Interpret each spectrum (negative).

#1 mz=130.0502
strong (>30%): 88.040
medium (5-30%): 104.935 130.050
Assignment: C5H8NO3-; most likely C5H9NO3 as [M-H]-. No structure assigned. This scan alone may not settle the call. tR 86 s. CE 57.
Peak assignments: m/z 88.040 C3H6NO2- (C2H2O lost); m/z 130.050 precursor
Possible structures for C5H9NO3 [M-H]- (probability): N-acetylalanine, CC(=O)NC(C)C(=O)O, p=34%; 2-(1-hydroxyethenylamino)propanoic acid, C=C(O)NC(C)C(=O)O, p=14%; N-Acetyl-beta-alanine, CC(=O)NCCC(=O)O, p=11%; something else, p=41%

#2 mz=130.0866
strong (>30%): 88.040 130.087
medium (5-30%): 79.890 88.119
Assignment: C6H12NO2-; most likely C6H13NO2 as [M-H]-. No structure assigned. tR 87 s. CE 57.
Peak assignments: m/z 88.040 C3H6NO2- (C3H6 lost); m/z 130.087 precursor

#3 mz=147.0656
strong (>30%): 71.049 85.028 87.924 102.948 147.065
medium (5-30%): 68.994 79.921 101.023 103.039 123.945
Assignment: Best ion formula, uncertain: C6H11O4-. tR 87 s. CE 57.
Peak assignments: m/z 71.049 C4H7O- (C2H4O3 lost); m/z 85.028 C4H5O2- (C2H6O2 lost); m/z 101.023 C4H5O3- (C2H6O lost); m/z 103.039 C4H7O3- (C2H4O lost); m/z 147.065 precursor

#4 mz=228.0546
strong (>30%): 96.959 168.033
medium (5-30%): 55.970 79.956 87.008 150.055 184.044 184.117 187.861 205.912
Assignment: C6H14NO6S-; most likely C4H11NO4S as [M+CH3COO]-. No structure assigned. Class: Organic sulfuric acids and derivatives. tR 87 s. CE 57.
Peak assignments: m/z 87.008 C3H3O3- (C3H11NO3S lost); m/z 96.959 HO4S- (C6H13NO2 lost); m/z 168.033 C4H10NO4S- (C2H4O2 lost)
Possible structures for C4H11NO4S [M+CH3COO]- (probability): [2-(dimethylamino)ethoxy]sulfonic acid, CN(C)CCOS(=O)(=O)O, p=10%; (2-amino-2-methylpropyl) hydrogen sulfate, CC(C)(N)COS(=O)(=O)O, p=4%; 2-(ethylamino)ethyl hydrogen sulfate, CCNCCOS(=O)(=O)O, p=3%; something else, p=83%

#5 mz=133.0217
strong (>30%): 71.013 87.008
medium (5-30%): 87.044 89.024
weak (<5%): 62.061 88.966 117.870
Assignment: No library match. Formula: undetermined. The spectrum may be mixed. tR 88 s. CE 57.

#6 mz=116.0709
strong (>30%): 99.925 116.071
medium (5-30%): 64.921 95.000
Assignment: Best ion formula, uncertain: C5H10NO2-. The spectrum may be mixed. tR 88 s. CE 57.

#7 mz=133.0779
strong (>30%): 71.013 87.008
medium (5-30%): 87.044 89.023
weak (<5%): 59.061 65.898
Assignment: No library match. Formula: undetermined. The spectrum may be mixed. tR 89 s. CE 57.

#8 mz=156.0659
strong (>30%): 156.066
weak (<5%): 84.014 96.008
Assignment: C7H10NO3-; most likely C7H11NO3 as [M-H]-. No structure assigned. tR 89 s. CE 57.
Peak assignments: m/z 96.008 C4H2NO2- (C3H8O lost); m/z 156.066 precursor

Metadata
MS platform: Thermo Q Exactive HF hybrid Orbitrap
Material: bacterial growth medium
Run type: medium control
Medium: Brain Heart Infusion
Dose: 20 µM
Treatment: Tramadolhydrochloride
Sample metadata: sample source: bacterial growth media
Title: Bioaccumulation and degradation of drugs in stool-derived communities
